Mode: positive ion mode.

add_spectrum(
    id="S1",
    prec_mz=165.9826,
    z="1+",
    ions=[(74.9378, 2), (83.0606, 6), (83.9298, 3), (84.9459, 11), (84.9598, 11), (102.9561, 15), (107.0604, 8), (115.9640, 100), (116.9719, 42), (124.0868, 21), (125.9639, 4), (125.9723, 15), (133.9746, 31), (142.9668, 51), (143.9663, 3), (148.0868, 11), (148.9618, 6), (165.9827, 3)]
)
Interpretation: Likely inorganic or metal-containing ion. RT = 493 s

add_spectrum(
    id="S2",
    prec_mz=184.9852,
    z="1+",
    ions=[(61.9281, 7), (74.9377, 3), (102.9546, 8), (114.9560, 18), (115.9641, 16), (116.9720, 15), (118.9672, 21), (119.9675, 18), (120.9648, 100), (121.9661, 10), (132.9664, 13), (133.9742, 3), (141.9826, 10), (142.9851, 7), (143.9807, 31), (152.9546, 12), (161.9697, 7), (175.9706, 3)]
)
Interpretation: Likely inorganic or metal-containing ion. RT = 494 s

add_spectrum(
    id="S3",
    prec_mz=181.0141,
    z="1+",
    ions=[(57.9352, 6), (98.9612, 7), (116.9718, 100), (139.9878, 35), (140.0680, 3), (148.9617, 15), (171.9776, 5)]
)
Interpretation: Likely inorganic or metal-containing ion. RT = 495 s

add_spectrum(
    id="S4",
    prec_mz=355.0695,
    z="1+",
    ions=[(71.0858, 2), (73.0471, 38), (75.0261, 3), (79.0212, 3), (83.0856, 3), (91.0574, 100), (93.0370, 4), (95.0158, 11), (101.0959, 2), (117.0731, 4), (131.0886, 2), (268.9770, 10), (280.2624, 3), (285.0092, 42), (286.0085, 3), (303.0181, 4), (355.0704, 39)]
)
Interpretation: Likely siloxane background ion. RT = 498 s

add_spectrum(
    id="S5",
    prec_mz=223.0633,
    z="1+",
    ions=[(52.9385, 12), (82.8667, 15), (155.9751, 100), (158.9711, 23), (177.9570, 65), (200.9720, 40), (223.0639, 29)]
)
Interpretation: Likely inorganic or metal-containing ion. RT = 498 s

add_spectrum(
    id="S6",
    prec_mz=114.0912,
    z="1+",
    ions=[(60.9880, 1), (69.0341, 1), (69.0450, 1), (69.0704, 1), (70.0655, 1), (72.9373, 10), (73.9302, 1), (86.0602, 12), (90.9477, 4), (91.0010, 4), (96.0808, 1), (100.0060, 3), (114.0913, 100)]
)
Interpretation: [M+H]+ of C6H11NO; a weak lead is 1-Ethyl-2-pyrrolidinone, CCN1CCCC1=O or something close to it. RT = 499 s

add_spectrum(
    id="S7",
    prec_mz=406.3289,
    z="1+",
    ions=[(57.0704, 11, "C4H9+"), (67.0545, 5, "C5H7+"), (68.8976, 7), (70.0618, 5), (71.0860, 5, "C5H11+"), (89.0597, 45), (97.1020, 5, "C7H13+"), (195.1225, 8), (352.7499, 6), (360.3235, 88, "C22H43NNaO+ (CH2O2 lost)"), (361.3283, 13), (406.3306, 100, "precursor")]
)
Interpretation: Best ion formula, uncertain: C23H45NNaO3+. This scan alone may not settle the call. RT = 500 s.
Chance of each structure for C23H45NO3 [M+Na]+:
  Serinolamide A, CCCCCCCCCCCCCC=CCCC(=O)N(C)C(CO)COC: 29%
  not listed: 71%

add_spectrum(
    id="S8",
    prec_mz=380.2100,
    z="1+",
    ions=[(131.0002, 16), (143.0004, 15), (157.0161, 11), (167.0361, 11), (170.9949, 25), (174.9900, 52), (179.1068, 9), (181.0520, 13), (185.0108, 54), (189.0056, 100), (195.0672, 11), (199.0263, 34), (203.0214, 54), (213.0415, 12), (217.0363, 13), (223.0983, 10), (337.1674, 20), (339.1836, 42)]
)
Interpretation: Likely metal adduct ion. RT = 502 s

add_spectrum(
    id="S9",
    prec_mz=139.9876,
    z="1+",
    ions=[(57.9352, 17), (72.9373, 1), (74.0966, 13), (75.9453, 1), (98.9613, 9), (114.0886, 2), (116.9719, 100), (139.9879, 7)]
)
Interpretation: Likely inorganic or metal-containing ion. This scan alone may not settle the call. RT = 506 s

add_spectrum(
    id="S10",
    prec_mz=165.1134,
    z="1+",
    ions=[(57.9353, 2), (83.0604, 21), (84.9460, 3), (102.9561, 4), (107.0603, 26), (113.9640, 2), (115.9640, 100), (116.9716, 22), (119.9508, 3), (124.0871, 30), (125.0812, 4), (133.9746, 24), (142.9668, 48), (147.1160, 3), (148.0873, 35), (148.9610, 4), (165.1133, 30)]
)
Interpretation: Best ion formula, uncertain: C8H13N4+. Much of the strong signal is not assigned to this ion. RT = 508 s

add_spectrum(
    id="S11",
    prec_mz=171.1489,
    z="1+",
    ions=[(55.0547, 3), (72.0447, 54, "C3H6NO+ (C6H13N lost)"), (83.0859, 15, "C6H11+ (C3H8N2O lost)"), (89.0710, 83, "C3H9N2O+ (C6H10 lost)"), (100.1123, 2), (106.9488, 3), (116.9719, 18), (148.9772, 7), (171.1492, 100, "precursor")]
)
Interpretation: C9H19N2O+; most likely C9H18N2O as [M+H]+. No structure assigned. RT = 510 s.
Chance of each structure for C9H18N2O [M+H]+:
  3-Cyclohexyl-1,1-dimethylurea, CN(C)C(=O)NC1CCCCC1: 28%
  not listed: 72%

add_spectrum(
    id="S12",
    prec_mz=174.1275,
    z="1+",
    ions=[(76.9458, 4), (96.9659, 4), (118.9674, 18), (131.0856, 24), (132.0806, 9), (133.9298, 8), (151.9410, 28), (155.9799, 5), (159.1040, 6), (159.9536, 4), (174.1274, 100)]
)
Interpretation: C12H16N+; most likely C12H15N as [M+H]+. No structure assigned. RT = 511 s

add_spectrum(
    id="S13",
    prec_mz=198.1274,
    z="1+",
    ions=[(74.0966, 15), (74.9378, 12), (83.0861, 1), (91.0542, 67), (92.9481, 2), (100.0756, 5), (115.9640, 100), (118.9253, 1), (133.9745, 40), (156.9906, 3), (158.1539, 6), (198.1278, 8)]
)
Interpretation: Composition C14H16N+; not identified further. Much of the strong signal is not assigned to this ion. RT = 514 s

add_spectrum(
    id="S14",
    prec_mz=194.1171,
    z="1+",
    ions=[(58.0655, 18, "C3H8N+"), (66.9177, 1), (66.9411, 1), (69.0699, 1), (71.9406, 1), (107.0488, 2), (111.9682, 4), (112.9666, 6), (130.9663, 1), (130.9770, 3), (135.0439, 56, "C8H7O2+ (C3H9N lost)"), (135.1165, 1), (136.0473, 2), (148.9771, 2), (149.0589, 1), (194.1174, 100, "precursor")]
)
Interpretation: [M]+ of C11H16NO2; a weak lead is (4-carboxyphenyl)methyl-trimethylazanium, C[N+](C)(C)Cc1ccc(C(=O)O)cc1 or something close to it. RT = 516 s.
Chance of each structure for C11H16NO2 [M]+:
  (4-carboxyphenyl)methyl-trimethylazanium, C[N+](C)(C)Cc1ccc(C(=O)O)cc1: 34%
  (3-carboxyphenyl)methyl-trimethylazanium, C[N+](C)(C)Cc1cccc(C(=O)O)c1: 6%
  not listed: 60%

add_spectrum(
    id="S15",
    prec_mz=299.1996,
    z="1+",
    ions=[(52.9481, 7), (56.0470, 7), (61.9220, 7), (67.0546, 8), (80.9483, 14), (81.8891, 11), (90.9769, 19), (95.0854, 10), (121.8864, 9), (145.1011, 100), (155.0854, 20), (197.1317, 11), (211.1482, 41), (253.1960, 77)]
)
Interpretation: By mass alone: 155.0854 C12H11+, 145.1011 C11H13+, 95.0854 C7H11+, 67.0546 C5H7+. RT = 516 s

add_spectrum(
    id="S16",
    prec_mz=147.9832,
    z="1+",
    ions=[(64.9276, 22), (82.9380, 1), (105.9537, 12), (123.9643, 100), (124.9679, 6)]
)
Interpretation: Likely inorganic or metal-containing ion. RT = 516 s

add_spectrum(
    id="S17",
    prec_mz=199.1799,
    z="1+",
    ions=[(72.0450, 4, "C3H6NO+"), (74.0967, 93, "C4H12N+"), (76.9328, 4), (90.9766, 100), (91.0543, 67, "C7H7+"), (92.0577, 6), (94.9430, 3), (100.0756, 29, "C5H10NO+ (C6H13N lost)"), (115.9643, 11), (117.9595, 58), (133.9747, 4), (134.9717, 4), (135.9701, 23), (158.1542, 32, "C9H20NO+ (C2H3N lost)"), (168.0014, 3), (199.1804, 26, "precursor")]
)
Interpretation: Best ion formula, uncertain: C11H23N2O+. Class: Organic carbonic acids and derivatives. RT = 520 s

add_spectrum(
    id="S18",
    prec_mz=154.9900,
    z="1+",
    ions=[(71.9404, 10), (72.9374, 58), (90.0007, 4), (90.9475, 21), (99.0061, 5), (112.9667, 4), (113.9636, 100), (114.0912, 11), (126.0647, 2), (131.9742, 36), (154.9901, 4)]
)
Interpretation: Likely inorganic or metal-containing ion. RT = 521 s

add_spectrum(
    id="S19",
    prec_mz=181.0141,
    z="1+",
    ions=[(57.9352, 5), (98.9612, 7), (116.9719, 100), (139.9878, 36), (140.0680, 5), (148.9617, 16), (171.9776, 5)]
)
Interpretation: Likely inorganic or metal-containing ion. RT = 525 s

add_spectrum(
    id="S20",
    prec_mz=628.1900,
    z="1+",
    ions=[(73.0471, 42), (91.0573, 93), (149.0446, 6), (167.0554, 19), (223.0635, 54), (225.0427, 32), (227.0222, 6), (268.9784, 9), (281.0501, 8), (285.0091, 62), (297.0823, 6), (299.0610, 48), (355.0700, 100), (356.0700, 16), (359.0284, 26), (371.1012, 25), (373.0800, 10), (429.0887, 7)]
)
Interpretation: Likely siloxane background ion. RT = 531 s

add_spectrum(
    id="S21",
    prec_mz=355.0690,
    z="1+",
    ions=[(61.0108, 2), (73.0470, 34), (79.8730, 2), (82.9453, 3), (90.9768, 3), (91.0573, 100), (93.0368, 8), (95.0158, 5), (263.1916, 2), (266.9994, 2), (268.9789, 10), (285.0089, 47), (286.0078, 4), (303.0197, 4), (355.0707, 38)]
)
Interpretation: Likely siloxane background ion. RT = 531 s

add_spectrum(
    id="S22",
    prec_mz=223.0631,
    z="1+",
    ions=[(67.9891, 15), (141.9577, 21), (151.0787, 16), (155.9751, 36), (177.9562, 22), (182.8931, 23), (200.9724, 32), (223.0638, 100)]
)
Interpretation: Likely inorganic or metal-containing ion. RT = 531 s

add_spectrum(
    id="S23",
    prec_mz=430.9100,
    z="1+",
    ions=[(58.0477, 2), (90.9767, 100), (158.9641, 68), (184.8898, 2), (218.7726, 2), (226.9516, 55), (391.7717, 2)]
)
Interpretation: Likely inorganic or metal-containing ion. RT = 533 s

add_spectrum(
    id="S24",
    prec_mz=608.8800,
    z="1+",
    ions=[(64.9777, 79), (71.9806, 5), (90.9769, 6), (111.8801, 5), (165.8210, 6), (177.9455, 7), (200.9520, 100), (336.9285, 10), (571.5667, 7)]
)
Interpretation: Likely inorganic or metal-containing ion. RT = 534 s

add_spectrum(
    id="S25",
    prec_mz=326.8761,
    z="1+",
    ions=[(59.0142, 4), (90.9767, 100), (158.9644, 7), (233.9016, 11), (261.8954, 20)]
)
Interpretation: Likely inorganic or metal-containing ion. RT = 534 s

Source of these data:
MS platform: Q Exactive
Preparation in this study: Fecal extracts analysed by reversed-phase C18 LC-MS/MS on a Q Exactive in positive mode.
Sample: run type: medium control
Data set: ONR Primary - Rat - fecal
Repository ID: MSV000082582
